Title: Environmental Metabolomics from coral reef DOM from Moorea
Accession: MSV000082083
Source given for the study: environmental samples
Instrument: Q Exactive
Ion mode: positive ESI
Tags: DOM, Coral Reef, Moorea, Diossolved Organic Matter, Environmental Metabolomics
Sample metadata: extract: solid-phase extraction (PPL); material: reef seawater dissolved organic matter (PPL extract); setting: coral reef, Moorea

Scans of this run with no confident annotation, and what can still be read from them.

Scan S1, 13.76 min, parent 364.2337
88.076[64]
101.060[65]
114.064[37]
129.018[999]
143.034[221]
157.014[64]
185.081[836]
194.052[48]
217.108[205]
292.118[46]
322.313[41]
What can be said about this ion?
[M+NH4]+ of C17H30O7; a weak lead is CCCCOC(=O)CC(O)(CC(=O)OCCC)C(=O)OCCCC or something close to it. Likely class: Carboxylic acids and derivatives. Estimated probability 0.51.
Assigned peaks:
  101.060: C5H9O2+
  129.018: C5H5O4+
  143.034: C6H7O4+
  157.014: C6H5O5+
  185.081: C9H13O4+
  217.108: C10H17O5+
Possible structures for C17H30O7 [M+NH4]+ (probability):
  CCCCOC(=O)CC(O)(CC(=O)OCCC)C(=O)OCCCC, p=41%
  CCCCOC(=O)CC(O)(CC(=O)OCCCC)C(=O)OCCC (in silico), p=4%
  CCCCOC(=O)CC(CC(=O)OC)(OCCCC)C(=O)OCC, p=4%
  other, p=51%

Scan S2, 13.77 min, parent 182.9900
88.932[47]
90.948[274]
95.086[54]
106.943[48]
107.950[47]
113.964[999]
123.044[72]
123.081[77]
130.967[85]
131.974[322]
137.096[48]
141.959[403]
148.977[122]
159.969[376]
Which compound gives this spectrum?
Likely inorganic or metal-containing ion. Estimated probability 0.80.

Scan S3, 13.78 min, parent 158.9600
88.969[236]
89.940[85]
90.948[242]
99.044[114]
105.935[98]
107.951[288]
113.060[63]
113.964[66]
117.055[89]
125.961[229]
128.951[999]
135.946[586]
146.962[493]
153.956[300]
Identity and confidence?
Likely inorganic or metal-containing ion. Estimated probability 0.80.

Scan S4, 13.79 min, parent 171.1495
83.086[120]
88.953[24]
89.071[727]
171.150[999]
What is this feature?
Likely formula C9H18N2O ([M+H]+, ion C9H19N2O+). Estimated probability 0.89.
Assigned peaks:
  83.086: C6H11+
  89.071: C3H9N2O+
  171.150: C9H19N2O+ (precursor)
Possible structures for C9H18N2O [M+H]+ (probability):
  3-Cyclohexyl-1,1-dimethylurea, CN(C)C(=O)NC1CCCCC1, p=12%
  1-Cyclohexyl-3-ethylurea, CCNC(=O)NC1CCCCC1, p=5%
  other, p=83%

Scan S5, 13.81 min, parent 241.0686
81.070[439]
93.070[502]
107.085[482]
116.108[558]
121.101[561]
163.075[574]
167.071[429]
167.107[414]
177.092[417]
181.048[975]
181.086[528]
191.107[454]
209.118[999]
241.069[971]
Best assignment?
Likely formula C9H14O6 ([M+Na]+, ion C9H14NaO6+).

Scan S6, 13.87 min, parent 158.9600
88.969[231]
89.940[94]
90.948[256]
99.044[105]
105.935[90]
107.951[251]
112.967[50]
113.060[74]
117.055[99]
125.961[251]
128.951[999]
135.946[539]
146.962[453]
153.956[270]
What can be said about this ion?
Likely inorganic or metal-containing ion. Estimated probability 0.80.

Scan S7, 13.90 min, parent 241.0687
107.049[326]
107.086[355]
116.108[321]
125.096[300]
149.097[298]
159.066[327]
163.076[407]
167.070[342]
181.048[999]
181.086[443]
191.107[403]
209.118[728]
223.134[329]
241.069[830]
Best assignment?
Ion formula C9H14NaO6+; adduct and structure open. This scan alone may not settle the call.

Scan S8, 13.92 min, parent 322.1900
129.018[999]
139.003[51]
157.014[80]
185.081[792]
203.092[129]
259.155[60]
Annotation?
Formula: undetermined. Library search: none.

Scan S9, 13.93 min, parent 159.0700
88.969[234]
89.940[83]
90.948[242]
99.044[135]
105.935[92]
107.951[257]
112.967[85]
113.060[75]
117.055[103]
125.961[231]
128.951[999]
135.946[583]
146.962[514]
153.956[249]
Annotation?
Likely inorganic or metal-containing ion. This scan alone may not settle the call. Estimated probability 0.78.

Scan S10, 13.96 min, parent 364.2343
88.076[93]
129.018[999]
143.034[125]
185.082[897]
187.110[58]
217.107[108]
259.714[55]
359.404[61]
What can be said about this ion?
[M+NH4]+ of C17H30O7; a weak lead is CCCCOC(=O)CC(O)(CC(=O)OCCC)C(=O)OCCCC or something close to it. Likely class: Carboxylic acids and derivatives. Estimated probability 0.51.
Assigned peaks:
  129.018: C5H5O4+
  143.034: C6H7O4+
  185.082: C9H13O4+
  217.107: C10H17O5+
Possible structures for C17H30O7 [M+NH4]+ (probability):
  CCCCOC(=O)CC(O)(CC(=O)OCCC)C(=O)OCCCC, p=41%
  CCCCOC(=O)CC(O)(CC(=O)OCCCC)C(=O)OCCC (in silico), p=4%
  CCCCOC(=O)CC(CC(=O)OC)(OCCCC)C(=O)OCC, p=4%
  other, p=51%

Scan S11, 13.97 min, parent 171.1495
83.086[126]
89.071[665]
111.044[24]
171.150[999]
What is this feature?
Likely formula C9H18N2O ([M+H]+, ion C9H19N2O+). Estimated probability 0.90.
Assigned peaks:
  83.086: C6H11+
  89.071: C3H9N2O+
  171.150: C9H19N2O+ (precursor)
Possible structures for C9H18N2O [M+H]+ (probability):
  3-Cyclohexyl-1,1-dimethylurea, CN(C)C(=O)NC1CCCCC1, p=12%
  1-Cyclohexyl-3-ethylurea, CCNC(=O)NC1CCCCC1, p=5%
  other, p=83%

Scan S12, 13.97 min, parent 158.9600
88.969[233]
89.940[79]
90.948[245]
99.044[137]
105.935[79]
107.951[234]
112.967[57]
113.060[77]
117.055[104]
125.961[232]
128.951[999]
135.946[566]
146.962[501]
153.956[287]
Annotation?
Likely inorganic or metal-containing ion. Estimated probability 0.80.

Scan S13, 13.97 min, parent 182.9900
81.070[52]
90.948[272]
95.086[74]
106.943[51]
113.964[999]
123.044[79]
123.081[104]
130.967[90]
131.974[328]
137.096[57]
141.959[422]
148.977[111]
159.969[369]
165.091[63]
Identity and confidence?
Likely inorganic or metal-containing ion. Estimated probability 0.80.

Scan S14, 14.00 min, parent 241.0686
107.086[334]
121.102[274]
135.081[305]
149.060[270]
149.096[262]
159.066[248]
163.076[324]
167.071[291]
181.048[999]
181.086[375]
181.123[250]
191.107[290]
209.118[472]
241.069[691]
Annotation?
Tentative composition C9H14NaO6+. Estimated probability 0.69.
Assigned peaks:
  149.060: C9H9O2+
  159.066: C7H11O4+
  167.071: C9H11O3+
  181.048: C7H10NaO4+
  241.069: C9H14NaO6+ (precursor)
Possible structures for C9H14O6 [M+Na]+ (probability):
  triacetin, CC(=O)OCC(COC(C)=O)OC(C)=O, p=9%
  3-acetyloxy-2-(acetyloxymethyl)-2-methylpropanoic acid, CC(=O)OCC(C)(COC(C)=O)C(=O)O, p=6%
  other, p=85%

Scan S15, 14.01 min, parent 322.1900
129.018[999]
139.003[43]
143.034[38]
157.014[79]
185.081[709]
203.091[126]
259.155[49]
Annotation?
Formula: undetermined. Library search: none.

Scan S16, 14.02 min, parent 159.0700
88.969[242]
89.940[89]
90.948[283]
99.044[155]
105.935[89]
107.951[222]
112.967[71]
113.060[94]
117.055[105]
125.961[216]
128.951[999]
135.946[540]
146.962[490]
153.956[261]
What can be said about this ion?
Likely inorganic or metal-containing ion. This scan alone may not settle the call. Estimated probability 0.78.

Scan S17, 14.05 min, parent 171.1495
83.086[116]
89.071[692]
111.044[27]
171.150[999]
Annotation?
Likely formula C9H18N2O ([M+H]+, ion C9H19N2O+). Estimated probability 0.90.
Assigned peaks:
  83.086: C6H11+
  89.071: C3H9N2O+
  171.150: C9H19N2O+ (precursor)
Possible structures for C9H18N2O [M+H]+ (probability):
  3-Cyclohexyl-1,1-dimethylurea, CN(C)C(=O)NC1CCCCC1, p=12%
  1-Cyclohexyl-3-ethylurea, CCNC(=O)NC1CCCCC1, p=5%
  other, p=83%

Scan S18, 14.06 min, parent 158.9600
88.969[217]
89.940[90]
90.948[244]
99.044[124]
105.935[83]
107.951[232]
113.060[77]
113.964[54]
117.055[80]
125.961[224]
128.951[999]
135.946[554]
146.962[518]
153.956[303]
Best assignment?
Likely inorganic or metal-containing ion. Estimated probability 0.80.

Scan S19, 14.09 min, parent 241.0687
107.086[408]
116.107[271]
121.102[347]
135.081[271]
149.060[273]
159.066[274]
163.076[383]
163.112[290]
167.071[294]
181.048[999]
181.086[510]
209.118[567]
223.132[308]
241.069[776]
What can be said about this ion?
[M+Na]+ of C9H14O6; a weak lead is triacetin, CC(=O)OCC(COC(C)=O)OC(C)=O or something close to it.

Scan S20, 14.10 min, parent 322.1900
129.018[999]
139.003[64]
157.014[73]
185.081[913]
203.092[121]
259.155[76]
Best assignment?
Formula: undetermined. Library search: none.

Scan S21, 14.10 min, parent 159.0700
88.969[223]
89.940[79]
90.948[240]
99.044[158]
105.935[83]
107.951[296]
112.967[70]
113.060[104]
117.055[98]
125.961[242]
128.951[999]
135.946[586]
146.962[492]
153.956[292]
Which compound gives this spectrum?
Likely inorganic or metal-containing ion. This scan alone may not settle the call. Estimated probability 0.78.

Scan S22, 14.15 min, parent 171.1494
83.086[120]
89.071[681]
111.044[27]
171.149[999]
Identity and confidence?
Likely formula C9H18N2O ([M+H]+, ion C9H19N2O+). Estimated probability 0.90.
Assigned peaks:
  83.086: C6H11+
  89.071: C3H9N2O+
  171.149: C9H19N2O+ (precursor)
Possible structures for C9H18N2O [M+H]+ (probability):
  3-Cyclohexyl-1,1-dimethylurea, CN(C)C(=O)NC1CCCCC1, p=12%
  1-Cyclohexyl-3-ethylurea, CCNC(=O)NC1CCCCC1, p=5%
  other, p=83%

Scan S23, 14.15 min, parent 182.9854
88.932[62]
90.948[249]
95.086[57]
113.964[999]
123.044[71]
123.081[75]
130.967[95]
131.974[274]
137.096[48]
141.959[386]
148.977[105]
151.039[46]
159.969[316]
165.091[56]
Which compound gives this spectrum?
Reads as iron adduct ion (FeC5H7N2O2+). This scan alone may not settle the call. Estimated probability 0.92.

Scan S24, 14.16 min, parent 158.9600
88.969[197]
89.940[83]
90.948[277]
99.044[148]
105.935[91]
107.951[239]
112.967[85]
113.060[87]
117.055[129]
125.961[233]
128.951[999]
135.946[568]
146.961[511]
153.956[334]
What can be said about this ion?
Likely inorganic or metal-containing ion. Estimated probability 0.80.

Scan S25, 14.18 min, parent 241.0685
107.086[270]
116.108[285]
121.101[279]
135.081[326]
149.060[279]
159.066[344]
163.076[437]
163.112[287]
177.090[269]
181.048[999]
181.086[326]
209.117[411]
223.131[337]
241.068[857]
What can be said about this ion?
Ion formula C9H14NaO6+; adduct and structure open. This scan alone may not settle the call.

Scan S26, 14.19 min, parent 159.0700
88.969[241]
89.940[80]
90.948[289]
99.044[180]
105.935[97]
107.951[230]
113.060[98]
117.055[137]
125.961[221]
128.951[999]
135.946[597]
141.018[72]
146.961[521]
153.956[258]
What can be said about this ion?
Likely inorganic or metal-containing ion. This scan alone may not settle the call. Estimated probability 0.78.

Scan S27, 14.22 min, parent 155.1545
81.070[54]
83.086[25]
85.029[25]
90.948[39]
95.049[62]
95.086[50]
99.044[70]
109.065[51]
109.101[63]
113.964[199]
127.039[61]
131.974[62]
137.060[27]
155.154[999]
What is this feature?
Low-mass fragments fit 109.101 C8H13+, 95.086 C7H11+, 83.086 C6H11+, 81.070 C6H9+. Formula: undetermined. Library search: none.

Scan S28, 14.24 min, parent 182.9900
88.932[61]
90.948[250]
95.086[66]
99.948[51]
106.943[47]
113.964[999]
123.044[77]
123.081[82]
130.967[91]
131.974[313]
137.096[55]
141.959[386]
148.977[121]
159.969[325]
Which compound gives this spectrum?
Likely inorganic or metal-containing ion. Estimated probability 0.80.

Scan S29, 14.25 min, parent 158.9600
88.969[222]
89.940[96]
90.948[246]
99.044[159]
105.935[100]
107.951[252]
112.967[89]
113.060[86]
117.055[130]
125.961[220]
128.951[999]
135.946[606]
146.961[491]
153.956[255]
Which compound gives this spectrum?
Likely inorganic or metal-containing ion. Estimated probability 0.80.
